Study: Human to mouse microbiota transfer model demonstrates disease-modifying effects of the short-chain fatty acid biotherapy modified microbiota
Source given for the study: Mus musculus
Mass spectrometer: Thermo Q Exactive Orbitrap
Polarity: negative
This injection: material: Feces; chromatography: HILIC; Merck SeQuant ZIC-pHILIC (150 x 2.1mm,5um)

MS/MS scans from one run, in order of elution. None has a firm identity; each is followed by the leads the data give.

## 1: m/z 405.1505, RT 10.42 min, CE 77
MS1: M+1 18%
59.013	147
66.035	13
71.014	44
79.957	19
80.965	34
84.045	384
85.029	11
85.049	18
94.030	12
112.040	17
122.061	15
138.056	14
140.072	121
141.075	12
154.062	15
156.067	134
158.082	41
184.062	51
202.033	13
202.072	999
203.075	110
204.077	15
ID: Composition C16H25N2O10-; not identified further. A better scan would help confirm this. Confidence 0.96.
Peak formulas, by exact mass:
  m/z 202.072 C8H12NO5-
  m/z 184.062 C8H10NO4-
  m/z 158.082 C7H12NO3-
  m/z 156.067 C7H10NO3-
  m/z 140.072 C7H10NO2-
  m/z 84.045 C4H6NO-
  m/z 71.014 C3H3O2-
  m/z 59.013 C2H3O2-

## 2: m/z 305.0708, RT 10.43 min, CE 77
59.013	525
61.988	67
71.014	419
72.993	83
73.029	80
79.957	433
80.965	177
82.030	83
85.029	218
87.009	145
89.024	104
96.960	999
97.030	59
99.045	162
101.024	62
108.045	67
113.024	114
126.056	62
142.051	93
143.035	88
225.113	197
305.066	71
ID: Likely formula C12H18O7S ([M-H]-, ion C12H17O7S-). A better scan would help confirm this. Confidence 0.90. The spectrum may be mixed.
Peak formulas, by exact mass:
  m/z 305.066 precursor
  m/z 225.113 C12H17O4- (SO3 lost)
  m/z 143.035 C6H7O4- (C6H10O3S lost)
  m/z 113.024 C5H5O3- (C7H12O4S lost)
  m/z 101.024 C4H5O3-
  m/z 99.045 C5H7O2-
  m/z 97.030 C5H5O2-
  m/z 96.960 HO4S-
  m/z 89.024 C3H5O3-
  m/z 87.009 C3H3O3-
  m/z 85.029 C4H5O2-
  m/z 80.965 HO3S-
  m/z 73.029 C3H5O2-
  m/z 72.993 C2HO3-
  m/z 71.014 C3H3O2-
  m/z 59.013 C2H3O2-
Structure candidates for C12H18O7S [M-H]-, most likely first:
  Sulfo jasmonate, O=C(O)CC1CCC(=O)C1CC=CCCOS(=O)(=O)O: 0.30
  CC(C=CCC1C(=O)CCC1CC(=O)O)OS(=O)(=O)O: 0.06
  something else: 0.64

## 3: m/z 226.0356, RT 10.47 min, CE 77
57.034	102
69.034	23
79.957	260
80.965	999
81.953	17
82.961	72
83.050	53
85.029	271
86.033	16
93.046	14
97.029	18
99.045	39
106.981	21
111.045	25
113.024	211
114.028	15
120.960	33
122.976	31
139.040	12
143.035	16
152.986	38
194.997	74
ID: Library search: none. Formula: undetermined. Fragments with one fitting formula: 113.024 C5H5O3-, 85.029 C4H5O2-, 83.050 C5H7O-, 57.034 C3H5O-. The spectrum may be mixed.

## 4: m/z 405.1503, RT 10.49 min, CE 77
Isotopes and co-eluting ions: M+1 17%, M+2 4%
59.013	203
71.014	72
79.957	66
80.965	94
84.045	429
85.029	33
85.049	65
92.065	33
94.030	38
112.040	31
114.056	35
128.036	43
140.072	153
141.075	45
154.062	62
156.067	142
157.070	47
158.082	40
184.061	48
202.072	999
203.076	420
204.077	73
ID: Composition C16H25N2O10-; not identified further. A better scan would help confirm this. Confidence 0.96.
Peak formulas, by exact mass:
  m/z 202.072 C8H12NO5-
  m/z 184.061 C8H10NO4-
  m/z 156.067 C7H10NO3-
  m/z 140.072 C7H10NO2-
  m/z 128.036 C5H6NO3-
  m/z 84.045 C4H6NO-
  m/z 71.014 C3H3O2-
  m/z 59.013 C2H3O2-

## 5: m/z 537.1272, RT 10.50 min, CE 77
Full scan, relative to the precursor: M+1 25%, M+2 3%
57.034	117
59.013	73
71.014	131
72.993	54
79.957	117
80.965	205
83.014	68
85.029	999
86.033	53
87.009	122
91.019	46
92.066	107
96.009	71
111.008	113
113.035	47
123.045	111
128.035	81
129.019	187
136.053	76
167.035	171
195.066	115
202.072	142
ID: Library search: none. Formula: undetermined. Fragments with one fitting formula: 129.019 C5H5O4-, 128.035 C5H6NO3-, 123.045 C7H7O2-, 111.008 C5H3O3-, 96.009 C4H2NO2-, 87.009 C3H3O3-, 85.029 C4H5O2-, 83.014 C4H3O2-, 72.993 C2HO3-, 71.014 C3H3O2-, 59.013 C2H3O2-, 57.034 C3H5O-.

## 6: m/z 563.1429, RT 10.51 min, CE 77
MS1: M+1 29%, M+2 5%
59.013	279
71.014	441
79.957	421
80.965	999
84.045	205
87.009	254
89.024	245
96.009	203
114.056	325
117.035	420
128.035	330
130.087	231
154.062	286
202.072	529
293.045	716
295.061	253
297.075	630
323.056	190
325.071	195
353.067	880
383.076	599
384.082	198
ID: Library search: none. Formula: undetermined. Fragments with one fitting formula: 130.087 C6H12NO2-, 128.035 C5H6NO3-, 114.056 C5H8NO2-, 96.009 C4H2NO2-, 89.024 C3H5O3-, 87.009 C3H3O3-, 84.045 C4H6NO-, 71.014 C3H3O2-, 59.013 C2H3O2-.

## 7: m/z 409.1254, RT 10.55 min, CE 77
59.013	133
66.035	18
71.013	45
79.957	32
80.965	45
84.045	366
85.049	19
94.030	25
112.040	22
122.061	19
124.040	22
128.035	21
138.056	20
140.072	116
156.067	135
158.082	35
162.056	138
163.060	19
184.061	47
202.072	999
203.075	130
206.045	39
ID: Reads as metal adduct ion. Confidence 0.50.

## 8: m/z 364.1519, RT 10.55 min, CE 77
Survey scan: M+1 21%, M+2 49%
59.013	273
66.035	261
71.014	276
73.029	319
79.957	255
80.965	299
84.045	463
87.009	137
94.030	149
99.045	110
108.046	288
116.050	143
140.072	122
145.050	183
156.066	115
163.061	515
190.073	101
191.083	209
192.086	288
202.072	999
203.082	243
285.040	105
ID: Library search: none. Formula: undetermined. Fragments with one fitting formula: 163.061 C6H11O5-, 156.066 C7H10NO3-, 145.050 C6H9O4-, 140.072 C7H10NO2-, 116.050 C8H6N-, 108.046 C6H6NO-, 99.045 C5H7O2-, 94.030 C5H4NO-, 87.009 C3H3O3-, 84.045 C4H6NO-, 73.029 C3H5O2-, 71.014 C3H3O2-, 66.035 C4H4N-, 59.013 C2H3O2-.
